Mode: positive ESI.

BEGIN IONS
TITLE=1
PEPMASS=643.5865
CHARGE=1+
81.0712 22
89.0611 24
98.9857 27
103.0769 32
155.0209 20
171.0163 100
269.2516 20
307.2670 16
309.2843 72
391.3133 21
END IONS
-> Not annotated. Eluted at 10.5 min.

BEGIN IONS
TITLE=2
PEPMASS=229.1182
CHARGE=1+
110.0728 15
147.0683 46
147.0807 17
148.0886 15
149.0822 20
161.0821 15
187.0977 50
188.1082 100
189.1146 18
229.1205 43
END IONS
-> Tentative composition C11H13N6+. This spectrum alone may not be enough to confirm it. Much of the strong signal is not assigned to this ion. Eluted at 10.5 min.

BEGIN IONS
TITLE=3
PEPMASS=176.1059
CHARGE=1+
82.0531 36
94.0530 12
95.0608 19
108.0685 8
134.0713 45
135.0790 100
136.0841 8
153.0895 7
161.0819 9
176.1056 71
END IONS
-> Low-mass fragments fit 134.0713 C7H8N3+. Eluted at 10.5 min.

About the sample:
Organism: Homo sapiens
Instrument: Q Exactive
Study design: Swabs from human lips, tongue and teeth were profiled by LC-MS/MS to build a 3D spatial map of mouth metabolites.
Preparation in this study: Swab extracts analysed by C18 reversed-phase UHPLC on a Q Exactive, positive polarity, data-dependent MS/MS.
Method: C18 RP-UHPLC, Q Exactive, positive mode
Material: mouth swab
Data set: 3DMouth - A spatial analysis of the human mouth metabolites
